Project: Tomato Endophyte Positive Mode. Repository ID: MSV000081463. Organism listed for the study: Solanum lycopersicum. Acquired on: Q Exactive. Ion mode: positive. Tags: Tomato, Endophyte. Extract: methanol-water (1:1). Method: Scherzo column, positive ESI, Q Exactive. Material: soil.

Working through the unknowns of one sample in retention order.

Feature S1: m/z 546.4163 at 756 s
276.269:100[C19H34N+] 259.242:21[C19H31+] 252.160:20[C14H22NO3+] 217.123:64[C14H17O2+] 199.112:28[C14H15O+] 189.128:37[C13H17O+] 145.065:25[C10H9O+] 135.081:28[C9H11O+] 133.101:28[C10H13+] 133.065:19[C9H9O+] 119.086:19[C9H11+] 113.060:37[C6H9O2+] 109.065:31[C7H9O+] 107.049:47[C7H7O+] 105.070:29[C8H9+] 95.086:23[C7H11+] 81.070:24[C6H9+] 79.055:31[C6H7+]
Call: C33H56NO5+; most likely C33H55NO5 as [M+H]+. No structure assigned.

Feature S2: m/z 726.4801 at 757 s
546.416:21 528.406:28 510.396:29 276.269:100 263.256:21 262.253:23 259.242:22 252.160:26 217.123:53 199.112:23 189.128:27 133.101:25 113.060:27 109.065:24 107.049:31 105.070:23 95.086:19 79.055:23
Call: Neutral losses: C6H12O6 to 546.416. Low-mass fragments fit 133.101 C10H13+, 105.070 C8H9+, 95.086 C7H11+, 79.055 C6H7+. Ranked ion formulas (unconfirmed): C39H68NO11+ (score 0.22, explains 96%). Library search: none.

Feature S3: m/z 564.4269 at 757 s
276.269:100[C19H34N+] 263.257:53 262.254:35[C18H32N+] 217.123:72[C14H17O2+] 199.112:44[C14H15O+] 189.128:38[C13H17O+] 145.065:28[C10H9O+] 135.081:34[C9H11O+] 133.101:43[C10H13+] 113.060:34[C6H9O2+] 109.065:31[C7H9O+] 107.049:47[C7H7O+] 105.070:42[C8H9+] 97.065:30[C6H9O+] 95.086:35[C7H11+] 93.070:30[C7H9+] 81.070:35[C6H9+] 79.055:35[C6H7+]
Call: Ion formula probably C33H58NO6+. This ion alone may not settle the call.

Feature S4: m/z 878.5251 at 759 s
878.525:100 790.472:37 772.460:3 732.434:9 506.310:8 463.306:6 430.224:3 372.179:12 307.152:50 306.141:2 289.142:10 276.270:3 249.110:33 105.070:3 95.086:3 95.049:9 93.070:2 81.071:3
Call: Low-mass fragments fit 105.070 C8H9+, 95.086 C7H11+, 81.071 C6H9+. Formula: undetermined. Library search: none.

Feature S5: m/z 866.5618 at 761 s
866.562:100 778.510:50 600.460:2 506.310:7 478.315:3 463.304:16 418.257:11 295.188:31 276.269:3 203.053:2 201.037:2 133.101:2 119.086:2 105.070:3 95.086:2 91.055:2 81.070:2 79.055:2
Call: Low-mass fragments fit 105.070 C8H9+, 79.055 C6H7+. Formula: undetermined. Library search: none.

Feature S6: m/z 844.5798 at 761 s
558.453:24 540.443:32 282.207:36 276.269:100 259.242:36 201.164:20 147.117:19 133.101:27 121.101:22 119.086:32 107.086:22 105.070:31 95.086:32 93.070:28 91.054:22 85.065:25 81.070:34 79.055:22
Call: Low-mass fragments fit 147.117 C11H15+, 133.101 C10H13+, 121.101 C9H13+, 119.086 C9H11+, 107.086 C8H11+, 105.070 C8H9+, 95.086 C7H11+, 93.070 C7H9+, 91.054 C7H7+, 81.070 C6H9+, 79.055 C6H7+. Often a marker: 91.054 (benzyl or tropylium); isomers are possible. Formula: undetermined. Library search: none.

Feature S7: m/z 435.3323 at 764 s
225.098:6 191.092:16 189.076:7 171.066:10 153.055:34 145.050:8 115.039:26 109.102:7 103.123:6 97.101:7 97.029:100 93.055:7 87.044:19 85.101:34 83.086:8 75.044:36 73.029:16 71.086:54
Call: Ranked ion formulas (unconfirmed): C23H47O7+ (score 0.64, explains 97%); C24H43N4O3+ (score 0.20, explains 94%). The first would be C23H46O7 as [M+H]+. Under C23H47O7+: fragment formulas: 225.098 C8H17O7+, 191.092 C8H15O5+, 189.076 C8H13O5+, 171.066 C8H11O4+, 153.055 C8H9O3+, 145.050 C6H9O4+, 115.039 C5H7O3+, 109.102 C8H13+, 97.101 C7H13+, 97.029 C5H5O2+, 93.055 C3H9O3+, 87.044 C4H7O2+, 85.101 C6H13+, 83.086 C6H11+, 75.044 C3H7O2+, 73.029 C3H5O2+, 71.086 C5H11+. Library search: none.

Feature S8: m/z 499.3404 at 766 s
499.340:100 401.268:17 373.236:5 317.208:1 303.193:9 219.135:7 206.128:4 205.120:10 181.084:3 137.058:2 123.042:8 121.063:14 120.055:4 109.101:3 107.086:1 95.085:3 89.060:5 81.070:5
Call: Low-mass fragments fit 109.101 C8H13+, 107.086 C8H11+, 95.085 C7H11+, 89.060 C4H9O2+, 81.070 C6H9+. Often a marker: 89.060 (polyethylene glycol unit); isomers are possible. Formula: undetermined. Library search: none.

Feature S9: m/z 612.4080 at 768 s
612.406:46[C31H59NNaO9+ precursor] 476.281:100[C21H43NNaO9+ loss of C10H16] 448.287:10[C20H43NNaO8+ loss of C11H16O] 408.218:3 392.187:5[C15H31NNaO9+] 389.174:4 356.188:4 342.171:15 269.080:3 257.081:6[C15H13O4+] 161.132:3 133.101:3 119.086:5[C9H11+] 107.085:3 105.070:4 95.085:3 93.069:4 81.070:3
Call: Ion formula probably C31H59NNaO9+. This ion alone may not settle the call.

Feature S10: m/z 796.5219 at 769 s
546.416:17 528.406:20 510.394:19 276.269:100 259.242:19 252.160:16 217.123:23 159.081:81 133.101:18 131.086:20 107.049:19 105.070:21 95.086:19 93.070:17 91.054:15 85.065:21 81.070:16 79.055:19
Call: Low-mass fragments fit 133.101 C10H13+, 131.086 C10H11+, 105.070 C8H9+, 95.086 C7H11+, 93.070 C7H9+, 91.054 C7H7+, 81.070 C6H9+, 79.055 C6H7+. Often a marker: 91.054 (benzyl or tropylium); isomers are possible. Formula: undetermined. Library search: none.

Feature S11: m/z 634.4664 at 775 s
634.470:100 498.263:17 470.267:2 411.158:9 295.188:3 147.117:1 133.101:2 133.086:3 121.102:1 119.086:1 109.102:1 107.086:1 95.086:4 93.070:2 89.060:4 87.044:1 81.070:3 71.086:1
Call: Low-mass fragments fit 147.117 C11H15+, 133.101 C10H13+, 133.086 C6H13O3+, 121.102 C9H13+, 119.086 C9H11+, 109.102 C8H13+, 107.086 C8H11+, 95.086 C7H11+, 93.070 C7H9+, 89.060 C4H9O2+, 87.044 C4H7O2+, 81.070 C6H9+, 71.086 C5H11+. Often a marker: 133.086 (polyethylene glycol unit), 89.060 (polyethylene glycol unit); isomers are possible. Formula: undetermined. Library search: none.

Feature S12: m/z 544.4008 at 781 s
276.269:100[C19H34N+] 262.253:79[C18H32N+] 259.242:17[C19H31+] 233.118:29[C14H17O3+] 215.107:16[C14H15O2+] 187.112:14[C13H15O+] 133.101:25[C10H13+] 119.086:23[C9H11+] 108.081:15[C7H10N+] 107.086:17[C8H11+] 105.070:31[C8H9+] 95.086:26[C7H11+] 94.065:19[C6H8N+] 93.070:22[C7H9+] 91.054:32[C7H7+] 83.086:16[C6H11+] 81.070:24[C6H9+] 79.055:25[C6H7+]
Call: Ion formula probably C33H54NO5+.

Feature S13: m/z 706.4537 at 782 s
526.389:15[C33H52NO4+ loss of C6H12O6] 508.379:15[C33H50NO3+ loss of C6H14O7] 276.269:100[C19H34N+] 259.242:17[C19H31+] 233.118:24[C14H17O3+] 215.107:10[C14H15O2+] 205.123:11[C13H17O2+] 187.112:11[C13H15O+] 133.101:18[C10H13+] 119.086:16[C9H11+] 108.081:12 107.086:11[C8H11+] 105.070:19[C8H9+] 95.086:13[C7H11+] 93.070:14[C7H9+] 91.054:17[C7H7+] 81.070:16[C6H9+] 79.055:16[C6H7+]
Call: Ion formula probably C39H64NO10+.

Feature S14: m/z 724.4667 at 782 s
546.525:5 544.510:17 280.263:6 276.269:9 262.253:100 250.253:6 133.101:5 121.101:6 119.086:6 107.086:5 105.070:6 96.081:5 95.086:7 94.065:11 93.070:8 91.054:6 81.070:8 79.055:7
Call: Low-mass fragments fit 121.101 C9H13+, 119.086 C9H11+, 107.086 C8H11+, 105.070 C8H9+, 96.081 C6H10N+, 95.086 C7H11+, 94.065 C6H8N+, 93.070 C7H9+, 91.054 C7H7+, 81.070 C6H9+, 79.055 C6H7+. Ranked ion formulas (unconfirmed): C39H66NO11+ (score 0.10, explains 96%). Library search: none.

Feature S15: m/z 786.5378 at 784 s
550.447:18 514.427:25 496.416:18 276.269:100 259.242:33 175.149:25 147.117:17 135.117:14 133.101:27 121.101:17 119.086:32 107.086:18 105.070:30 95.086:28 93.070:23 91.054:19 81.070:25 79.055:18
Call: Low-mass fragments fit 147.117 C11H15+, 135.117 C10H15+, 133.101 C10H13+, 121.101 C9H13+, 119.086 C9H11+, 107.086 C8H11+, 105.070 C8H9+, 95.086 C7H11+, 93.070 C7H9+, 91.054 C7H7+, 81.070 C6H9+, 79.055 C6H7+. Often a marker: 91.054 (benzyl or tropylium); isomers are possible. Formula: undetermined. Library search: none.
